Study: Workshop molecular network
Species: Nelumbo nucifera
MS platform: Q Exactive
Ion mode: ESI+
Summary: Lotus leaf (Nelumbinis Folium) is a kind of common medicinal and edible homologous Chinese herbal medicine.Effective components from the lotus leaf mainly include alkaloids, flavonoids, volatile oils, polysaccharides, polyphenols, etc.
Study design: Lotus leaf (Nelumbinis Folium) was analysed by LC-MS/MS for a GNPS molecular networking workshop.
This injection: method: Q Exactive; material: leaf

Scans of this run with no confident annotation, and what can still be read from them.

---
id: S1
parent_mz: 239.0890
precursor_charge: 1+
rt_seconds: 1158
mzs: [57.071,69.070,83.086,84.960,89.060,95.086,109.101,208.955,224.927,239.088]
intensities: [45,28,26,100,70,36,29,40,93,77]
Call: Tentative composition C10H16NaO5+. The call may need more than this one scan.
Peaks: 57.071 = C4H9+ | 69.070 = C5H9+ | 83.086 = C6H11+ | 89.060 = C4H9O2+ | 95.086 = C7H11+ | 109.101 = C8H13+ | 239.088 = C10H16NaO5+ (precursor)

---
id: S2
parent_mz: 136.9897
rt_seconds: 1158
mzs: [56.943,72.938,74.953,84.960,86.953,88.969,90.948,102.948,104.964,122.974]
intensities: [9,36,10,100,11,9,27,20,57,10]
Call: Likely inorganic or metal-containing ion.

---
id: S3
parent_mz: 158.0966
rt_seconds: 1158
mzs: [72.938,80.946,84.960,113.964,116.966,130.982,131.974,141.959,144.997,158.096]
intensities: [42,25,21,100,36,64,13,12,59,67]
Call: Likely inorganic or metal-containing ion.

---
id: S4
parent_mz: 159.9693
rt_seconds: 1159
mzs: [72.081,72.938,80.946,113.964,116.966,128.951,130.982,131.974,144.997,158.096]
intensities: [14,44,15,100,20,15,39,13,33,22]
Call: Likely inorganic or metal-containing ion.

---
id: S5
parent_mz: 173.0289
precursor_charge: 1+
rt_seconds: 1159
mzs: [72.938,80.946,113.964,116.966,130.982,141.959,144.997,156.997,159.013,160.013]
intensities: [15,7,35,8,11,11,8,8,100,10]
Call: Likely inorganic or metal-containing ion.

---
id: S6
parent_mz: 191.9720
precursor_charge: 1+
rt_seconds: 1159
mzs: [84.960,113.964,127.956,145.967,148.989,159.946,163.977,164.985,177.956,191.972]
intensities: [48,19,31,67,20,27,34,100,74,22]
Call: Likely inorganic or metal-containing ion.

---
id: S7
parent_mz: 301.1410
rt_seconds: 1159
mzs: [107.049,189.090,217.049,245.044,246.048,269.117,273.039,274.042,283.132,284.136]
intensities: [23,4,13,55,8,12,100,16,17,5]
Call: Composition C16H22NaO4+; not identified further. This ion alone may not settle the call.

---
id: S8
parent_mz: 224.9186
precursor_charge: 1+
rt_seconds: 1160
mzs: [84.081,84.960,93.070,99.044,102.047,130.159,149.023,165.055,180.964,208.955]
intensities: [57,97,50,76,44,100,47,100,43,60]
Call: No annotation.

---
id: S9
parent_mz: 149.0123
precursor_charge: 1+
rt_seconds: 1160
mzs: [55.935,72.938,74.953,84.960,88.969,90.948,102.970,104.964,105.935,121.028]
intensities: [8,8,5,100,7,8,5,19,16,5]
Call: Likely inorganic or metal-containing ion.

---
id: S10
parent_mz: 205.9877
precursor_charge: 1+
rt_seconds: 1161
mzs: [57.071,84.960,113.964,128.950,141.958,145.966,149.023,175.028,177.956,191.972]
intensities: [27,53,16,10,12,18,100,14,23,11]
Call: Losses from the precursor: C2H4 to 177.956, C2H4O2 to 145.966.

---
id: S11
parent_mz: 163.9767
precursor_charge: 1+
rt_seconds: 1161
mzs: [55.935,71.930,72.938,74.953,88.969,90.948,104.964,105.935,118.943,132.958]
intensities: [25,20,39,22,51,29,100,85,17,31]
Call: Likely inorganic or metal-containing ion.

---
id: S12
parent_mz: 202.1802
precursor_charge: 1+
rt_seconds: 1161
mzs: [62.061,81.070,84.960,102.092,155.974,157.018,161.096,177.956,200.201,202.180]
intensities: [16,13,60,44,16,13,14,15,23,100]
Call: Tentative composition C11H24NO2+.

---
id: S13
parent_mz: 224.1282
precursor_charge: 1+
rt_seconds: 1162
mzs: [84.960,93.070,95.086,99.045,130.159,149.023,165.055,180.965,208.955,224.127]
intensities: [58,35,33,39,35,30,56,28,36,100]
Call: Tentative composition C12H18NO3+.
Peaks: 93.070 = C7H9+ | 95.086 = C7H11+ | 99.045 = C5H7O2+ | 165.055 = C9H9O3+ (C3H9N lost) | 224.127 = C12H18NO3+ (precursor)

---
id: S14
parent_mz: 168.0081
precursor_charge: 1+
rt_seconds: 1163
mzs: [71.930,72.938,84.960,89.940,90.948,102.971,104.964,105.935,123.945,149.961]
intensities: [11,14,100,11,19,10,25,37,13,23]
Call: Likely inorganic or metal-containing ion.

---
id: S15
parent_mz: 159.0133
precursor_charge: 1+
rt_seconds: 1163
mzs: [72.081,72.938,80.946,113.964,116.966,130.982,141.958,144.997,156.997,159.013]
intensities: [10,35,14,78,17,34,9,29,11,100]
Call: Likely inorganic or metal-containing ion.

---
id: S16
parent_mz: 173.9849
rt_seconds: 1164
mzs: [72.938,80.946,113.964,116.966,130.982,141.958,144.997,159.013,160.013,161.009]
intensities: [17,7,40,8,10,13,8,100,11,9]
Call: Likely inorganic or metal-containing ion.

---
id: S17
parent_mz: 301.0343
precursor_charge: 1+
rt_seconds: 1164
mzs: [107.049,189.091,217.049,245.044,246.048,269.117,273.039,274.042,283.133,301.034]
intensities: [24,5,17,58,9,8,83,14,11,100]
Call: Likely formula C15H8O7 ([M+H]+, ion C15H9O7+).
Peaks: 217.049 = C12H9O4+ (C3O3 lost) | 245.044 = C13H9O5+ (C2O2 lost) | 273.039 = C14H9O6+ (CO lost) | 301.034 = C15H9O7+ (precursor)

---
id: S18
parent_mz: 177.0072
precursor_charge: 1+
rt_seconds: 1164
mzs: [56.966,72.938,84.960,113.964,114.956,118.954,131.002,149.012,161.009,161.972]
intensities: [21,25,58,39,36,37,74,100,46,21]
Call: Likely inorganic or metal-containing ion.

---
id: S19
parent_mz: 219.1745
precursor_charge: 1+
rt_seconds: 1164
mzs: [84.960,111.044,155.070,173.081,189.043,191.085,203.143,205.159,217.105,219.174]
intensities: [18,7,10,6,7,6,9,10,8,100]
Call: Unknown.

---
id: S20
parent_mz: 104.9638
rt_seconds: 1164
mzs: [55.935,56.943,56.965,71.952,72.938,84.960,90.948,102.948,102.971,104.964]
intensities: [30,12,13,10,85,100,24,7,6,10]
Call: Likely inorganic or metal-containing ion.

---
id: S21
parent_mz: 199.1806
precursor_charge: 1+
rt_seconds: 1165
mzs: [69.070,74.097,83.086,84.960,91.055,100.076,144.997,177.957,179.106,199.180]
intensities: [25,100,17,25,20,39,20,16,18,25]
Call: Tentative composition C11H23N2O+. The call may need more than this one scan.
Peaks: 69.070 = C5H9+ | 74.097 = C4H12N+ | 83.086 = C6H11+ | 91.055 = C7H7+ | 100.076 = C5H10NO+ (C6H13N lost) | 199.180 = C11H23N2O+ (precursor)
Possible structures for C11H22N2O [M+H]+ (probability): 23% 3-cyclohexyl-1,1-diethylurea, CCN(CC)C(=O)NC1CCCCC1 | 77% none of these

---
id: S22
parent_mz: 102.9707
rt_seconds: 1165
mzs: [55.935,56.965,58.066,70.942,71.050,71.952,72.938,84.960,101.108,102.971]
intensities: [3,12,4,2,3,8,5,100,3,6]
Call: Likely inorganic or metal-containing ion.

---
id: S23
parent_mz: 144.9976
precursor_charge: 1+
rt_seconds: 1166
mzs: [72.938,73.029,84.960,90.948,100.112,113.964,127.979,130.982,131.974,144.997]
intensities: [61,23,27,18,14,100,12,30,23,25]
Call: Likely inorganic or metal-containing ion.

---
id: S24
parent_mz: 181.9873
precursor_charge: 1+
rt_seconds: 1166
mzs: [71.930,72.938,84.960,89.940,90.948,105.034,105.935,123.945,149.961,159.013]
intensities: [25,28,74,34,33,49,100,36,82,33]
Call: Likely inorganic or metal-containing ion.

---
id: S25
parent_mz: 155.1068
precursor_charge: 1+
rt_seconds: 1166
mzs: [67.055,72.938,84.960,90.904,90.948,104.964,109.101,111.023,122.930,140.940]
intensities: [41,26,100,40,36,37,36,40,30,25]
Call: Likely formula C9H14O2 ([M+H]+, ion C9H15O2+). Much of the strong signal is not assigned to this ion.

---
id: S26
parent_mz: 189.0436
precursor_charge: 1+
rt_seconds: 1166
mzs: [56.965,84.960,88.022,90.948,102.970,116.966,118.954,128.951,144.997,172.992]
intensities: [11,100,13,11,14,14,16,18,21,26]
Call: No annotation.

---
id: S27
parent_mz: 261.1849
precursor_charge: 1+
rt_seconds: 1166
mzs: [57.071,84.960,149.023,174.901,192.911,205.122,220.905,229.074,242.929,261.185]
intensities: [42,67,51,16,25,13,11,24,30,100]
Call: Tentative composition C17H25O2+. The call may need more than this one scan.

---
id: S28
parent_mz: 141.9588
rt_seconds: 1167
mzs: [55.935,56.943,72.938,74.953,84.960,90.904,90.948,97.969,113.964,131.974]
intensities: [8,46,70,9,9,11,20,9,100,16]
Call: Likely inorganic or metal-containing ion.

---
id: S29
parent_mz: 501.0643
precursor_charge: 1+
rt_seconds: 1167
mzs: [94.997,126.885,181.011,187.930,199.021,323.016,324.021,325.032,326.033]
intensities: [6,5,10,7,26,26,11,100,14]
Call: [M+Na]+ of C21H18O13; probably Quercetin-3-O-glucuronide, O=C(O)C1OC(Oc2c(-c3ccc(O)c(O)c3)oc3cc(O)cc(O)c3c2=O)C(O)C(O)C1O or a near isomer. Class: Flavonoids.
Peaks: 94.997 = CH3O5+ | 181.011 = C6H6NaO5+ | 199.021 = C6H8NaO6+ | 323.016 = C15H8NaO7+ | 325.032 = C15H10NaO7+

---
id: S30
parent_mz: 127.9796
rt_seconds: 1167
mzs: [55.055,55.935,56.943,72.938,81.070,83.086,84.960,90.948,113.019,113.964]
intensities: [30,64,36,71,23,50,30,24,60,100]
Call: Likely iron adduct ion: FeC3H6NO+.

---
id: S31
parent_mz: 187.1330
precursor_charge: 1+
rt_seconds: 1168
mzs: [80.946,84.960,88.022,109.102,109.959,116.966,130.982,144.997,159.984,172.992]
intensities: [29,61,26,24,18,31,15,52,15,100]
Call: Tentative composition C10H19O3+. The call may need more than this one scan. Much of the strong signal is not assigned to this ion.

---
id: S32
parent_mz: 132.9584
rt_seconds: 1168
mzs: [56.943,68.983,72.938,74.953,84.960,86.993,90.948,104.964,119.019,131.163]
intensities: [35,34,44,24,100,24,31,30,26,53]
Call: Likely inorganic or metal-containing ion.

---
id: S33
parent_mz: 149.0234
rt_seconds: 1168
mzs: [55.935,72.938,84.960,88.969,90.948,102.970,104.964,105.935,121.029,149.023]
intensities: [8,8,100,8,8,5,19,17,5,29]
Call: Likely inorganic or metal-containing ion.

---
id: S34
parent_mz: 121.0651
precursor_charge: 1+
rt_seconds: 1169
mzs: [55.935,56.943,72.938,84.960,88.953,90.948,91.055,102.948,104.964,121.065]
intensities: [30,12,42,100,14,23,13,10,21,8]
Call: Tentative composition C8H9O+. The call may need more than this one scan. Much of the strong signal is not assigned to this ion.
